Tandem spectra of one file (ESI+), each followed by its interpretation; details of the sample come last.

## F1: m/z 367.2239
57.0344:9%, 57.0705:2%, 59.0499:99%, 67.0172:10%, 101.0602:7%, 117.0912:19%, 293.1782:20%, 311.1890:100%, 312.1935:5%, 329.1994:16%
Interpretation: Composition C19H36KO4+; not identified further. This ion alone may not settle the call. Much of the strong signal is not assigned to this ion. Retention time: 23.1 min.

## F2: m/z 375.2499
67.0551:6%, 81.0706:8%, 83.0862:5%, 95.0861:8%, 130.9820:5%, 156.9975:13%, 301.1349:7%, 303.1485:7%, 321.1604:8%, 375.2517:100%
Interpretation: Tentative composition C21H36NaO4+. This ion alone may not settle the call. Retention time: 23.0 min.

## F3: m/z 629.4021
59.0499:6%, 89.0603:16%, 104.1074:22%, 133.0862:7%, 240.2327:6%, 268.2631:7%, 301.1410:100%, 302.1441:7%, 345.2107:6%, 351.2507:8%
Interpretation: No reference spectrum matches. Formula: undetermined. Fragments with one fitting formula: 133.0862 C6H13O3+, 104.1074 C5H14NO+, 89.0603 C4H9O2+, 59.0499 C3H7O+. Commonly read as 104.1074 (choline), 89.0603 (polyethylene glycol unit), though other structures fit. Retention time: 23.2 min.

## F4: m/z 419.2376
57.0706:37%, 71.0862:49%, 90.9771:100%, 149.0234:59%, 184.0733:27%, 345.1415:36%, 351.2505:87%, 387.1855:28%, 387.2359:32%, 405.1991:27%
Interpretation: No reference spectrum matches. Formula: undetermined. Fragments with one fitting formula: 71.0862 C5H11+, 57.0706 C4H9+. Retention time: 23.1 min.

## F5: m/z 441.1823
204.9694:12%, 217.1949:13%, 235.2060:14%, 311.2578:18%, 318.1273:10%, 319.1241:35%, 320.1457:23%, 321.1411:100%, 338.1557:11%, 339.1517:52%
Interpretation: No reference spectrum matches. Formula: undetermined. Retention time: 23.0 min.

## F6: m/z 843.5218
104.1076:6% = C5H14NO+, 184.0759:1% = C12H10NO+, 277.9771:2%, 366.1524:1%, 471.1499:3% = C21H27O12+, 515.2628:18% = C24H39N2O10+, 524.9175:1%, 609.5922:1%, 711.4813:6% = C38H67N2O10+ (loss of C5H8O4), 843.5222:100% = C43H75N2O14+ precursor
Interpretation: Tentatively Spiramycin, COC1C(O)CC(=O)OC(C)CC=CC=CC(OC2CCC(N(C)C)C(C)O2)C(C)CC(CC=O)C1OC1OC(C)C(OC2CC(C)(O)C(O)C(C)O2)C(N(C)C)C1O (C43H74N2O14, [M+H]+). This scan alone may not settle the call. Estimated probability 0.60. Retention time: 23.1 min.
Ranked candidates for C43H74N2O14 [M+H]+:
Spiramycin, COC1C(O)CC(=O)OC(C)CC=CC=CC(OC2CCC(N(C)C)C(C)O2)C(C)CC(CC=O)C1OC1OC(C)C(OC2CC(C)(O)C(O)C(C)O2)C(N(C)C)C1O: 0.60
not listed: 0.40

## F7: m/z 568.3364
86.0969:24% = C5H12N+, 89.0603:5%, 95.0861:6% = C7H11+, 104.1072:6% = C5H14NO+, 146.9817:100% = C2H5NaO4P+, 323.1348:6%, 341.1450:65%, 363.2890:37%, 385.2708:10%, 509.2636:22% = C25H43NaO7P+ (loss of C3H9N)
Interpretation: Probably LPC 20:3, C28H52NO7P, as [M+Na]+. Estimated probability 0.88. Retention time: 22.9 min.

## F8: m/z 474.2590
120.9644:16%, 145.9956:4%, 164.0082:9% = C2H8NNaO4P+, 195.0028:7% = C3H9NaO6P+, 311.2578:35%, 333.2400:4%, 351.2503:4%, 413.2064:18% = C19H35NaO6P+ (loss of C2H7NO), 431.2170:100% = C19H37NaO7P+ (loss of C2H5N), 432.2215:10%
Interpretation: A weak lead: LPE 16:1, C21H42NO7P, [M+Na]+. Estimated probability 0.52. Retention time: 23.2 min.

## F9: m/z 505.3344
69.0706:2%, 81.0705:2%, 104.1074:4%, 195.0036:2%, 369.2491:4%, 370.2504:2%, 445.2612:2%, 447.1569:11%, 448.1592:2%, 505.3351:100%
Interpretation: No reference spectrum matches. Formula: undetermined. Fragments with one fitting formula: 104.1074 C5H14NO+, 81.0705 C6H9+, 69.0706 C5H9+. Commonly read as 104.1074 (choline), though other structures fit. Retention time: 23.1 min.

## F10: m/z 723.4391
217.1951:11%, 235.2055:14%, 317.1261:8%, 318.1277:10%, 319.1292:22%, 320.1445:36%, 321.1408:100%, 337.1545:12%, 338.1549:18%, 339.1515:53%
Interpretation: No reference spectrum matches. Formula: undetermined. Retention time: 22.9 min.

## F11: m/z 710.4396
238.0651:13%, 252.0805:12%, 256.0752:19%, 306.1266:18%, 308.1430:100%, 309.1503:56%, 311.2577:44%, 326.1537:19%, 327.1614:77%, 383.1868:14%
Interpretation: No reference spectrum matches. Formula: undetermined. Retention time: 23.0 min.

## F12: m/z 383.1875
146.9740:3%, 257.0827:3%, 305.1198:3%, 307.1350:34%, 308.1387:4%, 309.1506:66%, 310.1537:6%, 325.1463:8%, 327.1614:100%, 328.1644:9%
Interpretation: Likely iron adduct ion: FeC14H37N3O3S+. Estimated probability 0.61. Retention time: 22.9 min.

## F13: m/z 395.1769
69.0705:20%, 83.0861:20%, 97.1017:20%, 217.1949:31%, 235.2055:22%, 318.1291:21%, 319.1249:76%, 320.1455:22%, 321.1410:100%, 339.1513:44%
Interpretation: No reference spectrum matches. Formula: undetermined. Neutral losses: C2H5NO2 to 320.1455. Fragments with one fitting formula: 97.1017 C7H13+, 83.0861 C6H11+, 69.0705 C5H9+. Retention time: 22.9 min.

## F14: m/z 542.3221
57.0342:8% = C3H5O+, 59.0499:76% = C3H7O+, 86.0969:19% = C5H12N+, 101.0601:32% = C5H9O2+, 104.1073:100% = C5H14NO+, 117.0914:15% = C6H13O2+, 146.9816:19% = C2H5NaO4P+, 341.3234:11%, 483.2480:79% = C23H41NaO7P+ (loss of C3H9N), 484.2509:8%
Interpretation: Ion C26H50NNaO7P+, likely [M+Na]+ of C26H50NO7P; structure open. Class: Glycerophospholipids. Estimated probability 0.97. Retention time: 23.2 min.

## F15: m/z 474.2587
120.9662:17%, 145.9977:4% = C2H6NNaO3P+, 164.0082:8% = C2H8NNaO4P+, 195.0027:6% = C3H9NaO6P+, 311.2578:34%, 312.2619:4%, 351.2491:4%, 413.2057:16% = C19H35NaO6P+ (loss of C2H7NO), 431.2168:100% = C19H37NaO7P+ (loss of C2H5N), 432.2195:10%
Interpretation: A weak lead: LPE 16:1, C21H42NO7P, [M+Na]+. Estimated probability 0.52. Retention time: 22.9 min.

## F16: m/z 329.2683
81.0704:19% = C6H9+, 83.0860:16% = C6H11+, 95.0859:16% = C7H11+, 98.9845:14%, 121.1013:30% = C9H13+, 135.1167:27% = C10H15+ (loss of C9H22O4), 219.2106:28% = C16H27+ (loss of C3H10O4), 237.2210:18% = C16H29O+ (loss of C3H8O3), 268.2632:100%, 311.2577:14% = C19H35O3+ (loss of H2O)
Interpretation: Composition C19H37O4+; not identified further. Class: Glycerolipids. Estimated probability 1.00. Retention time: 22.9 min.

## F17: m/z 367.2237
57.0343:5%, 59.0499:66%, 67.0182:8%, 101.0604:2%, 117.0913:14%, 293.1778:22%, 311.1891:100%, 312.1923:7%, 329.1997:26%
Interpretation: Composition C19H36KO4+; not identified further. This ion alone may not settle the call. Much of the strong signal is not assigned to this ion. Retention time: 23.0 min.

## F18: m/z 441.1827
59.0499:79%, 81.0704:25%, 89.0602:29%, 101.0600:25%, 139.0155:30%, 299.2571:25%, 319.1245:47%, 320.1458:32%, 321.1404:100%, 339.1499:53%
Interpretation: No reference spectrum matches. Formula: undetermined. Fragments with one fitting formula: 101.0600 C5H9O2+, 89.0602 C4H9O2+, 81.0704 C6H9+, 59.0499 C3H7O+. Commonly read as 89.0602 (polyethylene glycol unit), though other structures fit. Retention time: 22.8 min.

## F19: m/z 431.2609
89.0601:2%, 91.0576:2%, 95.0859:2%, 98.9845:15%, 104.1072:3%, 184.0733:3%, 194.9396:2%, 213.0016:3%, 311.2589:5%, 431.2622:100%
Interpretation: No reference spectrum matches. Formula: undetermined. Fragments with one fitting formula: 104.1072 C5H14NO+, 95.0859 C7H11+, 89.0601 C4H9O2+. Commonly read as 104.1072 (choline), though other structures fit. Retention time: 22.8 min.

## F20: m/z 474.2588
120.9663:18%, 145.9977:4%, 164.0081:6% = C2H8NNaO4P+, 195.0027:7% = C3H9NaO6P+, 311.2578:34% = C19H35O3+ (loss of C2H7NNaO4P), 312.2611:4%, 351.2491:4%, 413.2064:19% = C19H35NaO6P+ (loss of C2H7NO), 431.2168:100% = C19H37NaO7P+ (loss of C2H5N), 432.2197:11%
Interpretation: A weak lead: LPE 16:1, C21H42NO7P, [M+Na]+. Estimated probability 0.52. Retention time: 22.8 min.

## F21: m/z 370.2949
81.0704:57% = C6H9+, 93.0703:49% = C7H9+, 95.0858:59% = C7H11+, 107.0858:38% = C8H11+, 121.1013:73% = C9H13+, 135.1167:48% = C10H15+, 159.1167:36% = C12H15+, 177.1636:67% = C13H21+ (loss of C8H19NO4), 243.2106:100% = C18H27+ (loss of C3H13NO4), 261.2212:71% = C18H29O+ (loss of C3H11NO3)
Interpretation: A weak lead: MG 18:3, C21H36O4, [M+NH4]+. Estimated probability 0.51. Retention time: 22.8 min.

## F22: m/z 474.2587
120.9647:16%, 145.9974:3%, 164.0080:8% = C2H8NNaO4P+, 195.0027:6% = C3H9NaO6P+, 311.2577:35%, 312.2616:4%, 351.2492:4%, 413.2059:18% = C19H35NaO6P+ (loss of C2H7NO), 431.2168:100% = C19H37NaO7P+ (loss of C2H5N), 432.2203:12%
Interpretation: A weak lead: LPE 16:1, C21H42NO7P, [M+Na]+. Estimated probability 0.52. Retention time: 23.1 min.

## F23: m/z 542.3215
59.0500:60% = C3H7O+, 86.0970:16% = C5H12N+, 101.0600:25% = C5H9O2+, 104.1073:100% = C5H14NO+, 117.0914:12% = C6H13O2+, 123.1169:7% = C9H15+, 146.9818:25% = C2H5NaO4P+, 341.3234:13%, 483.2481:91% = C23H41NaO7P+ (loss of C3H9N), 484.2537:8%
Interpretation: Ion C26H50NNaO7P+, likely [M+Na]+ of C26H50NO7P; structure open. Class: Glycerophospholipids. Estimated probability 0.96. Retention time: 23.0 min.

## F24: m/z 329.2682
81.0704:20% = C6H9+, 83.0860:18% = C6H11+, 95.0859:15% = C7H11+, 97.1015:13% = C7H13+, 98.9845:15%, 121.1013:29% = C9H13+, 135.1168:27% = C10H15+ (loss of C9H22O4), 219.2105:27% = C16H27+ (loss of C3H10O4), 237.2213:17% = C16H29O+ (loss of C3H8O3), 268.2632:100%
Interpretation: Composition C19H37O4+; not identified further. Class: Glycerolipids. Estimated probability 1.00. Retention time: 23.1 min.

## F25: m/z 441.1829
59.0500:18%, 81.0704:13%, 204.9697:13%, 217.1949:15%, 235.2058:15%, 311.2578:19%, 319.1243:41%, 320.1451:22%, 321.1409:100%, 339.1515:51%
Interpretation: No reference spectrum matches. Formula: undetermined. Fragments with one fitting formula: 81.0704 C6H9+, 59.0500 C3H7O+. Retention time: 23.1 min.

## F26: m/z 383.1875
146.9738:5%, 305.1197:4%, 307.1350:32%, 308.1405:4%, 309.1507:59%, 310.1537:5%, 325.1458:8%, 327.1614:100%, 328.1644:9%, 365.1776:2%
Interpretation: Likely iron adduct ion: FeC14H37N3O3S+. Estimated probability 0.61. Retention time: 23.0 min.

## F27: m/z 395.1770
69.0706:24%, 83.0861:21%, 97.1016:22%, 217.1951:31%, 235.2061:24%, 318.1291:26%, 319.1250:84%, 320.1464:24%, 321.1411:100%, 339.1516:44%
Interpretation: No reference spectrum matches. Formula: undetermined. Neutral losses: C2H5NO2 to 320.1464. Fragments with one fitting formula: 97.1016 C7H13+, 83.0861 C6H11+, 69.0706 C5H9+. Retention time: 23.1 min.

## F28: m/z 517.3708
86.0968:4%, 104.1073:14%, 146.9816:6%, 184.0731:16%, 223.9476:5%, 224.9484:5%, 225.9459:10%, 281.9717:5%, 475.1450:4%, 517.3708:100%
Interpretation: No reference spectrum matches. Formula: undetermined. Fragments with one fitting formula: 104.1073 C5H14NO+, 86.0968 C5H12N+. Commonly read as 104.1073 (choline), though other structures fit. Retention time: 22.8 min.

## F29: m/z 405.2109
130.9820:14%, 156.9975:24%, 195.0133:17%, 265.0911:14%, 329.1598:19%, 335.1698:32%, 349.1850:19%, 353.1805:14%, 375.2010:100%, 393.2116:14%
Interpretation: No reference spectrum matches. Formula: undetermined. Neutral losses: CH2O to 375.2010. Retention time: 23.1 min.

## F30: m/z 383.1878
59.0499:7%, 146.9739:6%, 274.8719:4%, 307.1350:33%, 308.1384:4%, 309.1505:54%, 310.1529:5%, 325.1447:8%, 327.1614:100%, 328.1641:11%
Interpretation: Likely iron adduct ion: FeC14H37N3O3S+. Estimated probability 0.61. Retention time: 23.1 min.

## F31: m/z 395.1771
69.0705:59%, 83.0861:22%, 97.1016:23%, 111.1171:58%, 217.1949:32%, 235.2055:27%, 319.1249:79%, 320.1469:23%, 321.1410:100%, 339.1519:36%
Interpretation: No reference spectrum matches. Ranked ion formulas (unconfirmed): C25H28ClO2+, score 0.22. Neutral losses: C2H5NO2 to 320.1469. Fragments with one fitting formula: 111.1171 C8H15+, 97.1016 C7H13+, 83.0861 C6H11+, 69.0705 C5H9+. Retention time: 22.8 min.

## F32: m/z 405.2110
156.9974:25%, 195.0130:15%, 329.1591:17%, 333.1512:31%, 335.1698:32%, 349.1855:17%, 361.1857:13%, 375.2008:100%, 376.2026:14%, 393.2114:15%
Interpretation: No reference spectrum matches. Formula: undetermined. Neutral losses: CH2O to 375.2008. Retention time: 22.9 min.

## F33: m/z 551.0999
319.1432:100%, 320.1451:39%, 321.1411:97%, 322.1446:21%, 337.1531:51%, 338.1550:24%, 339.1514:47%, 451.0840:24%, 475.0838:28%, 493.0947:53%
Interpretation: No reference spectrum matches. Formula: undetermined. Retention time: 23.0 min.

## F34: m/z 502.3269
59.0501:4%, 86.0970:16% = C5H12N+, 89.0603:2%, 104.1073:57% = C5H14NO+, 146.9818:4% = C2H5NaO4P+, 184.0730:3%, 321.0833:2%, 403.2305:2%, 443.2533:100% = C21H41NaO6P+ (loss of C3H9N), 444.2567:11%
Interpretation: Ion C24H50NNaO6P+, likely [M+Na]+ of C24H50NO6P; structure open. Class: Glycerophospholipids. Estimated probability 0.98. Retention time: 23.2 min.

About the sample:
Sample origin: Bathymodiolus azoricus
Acquired on: Q Exactive
Preparation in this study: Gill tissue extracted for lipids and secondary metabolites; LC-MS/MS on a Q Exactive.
Sample: material: gill tissue
Title: Bathymodiolus comp
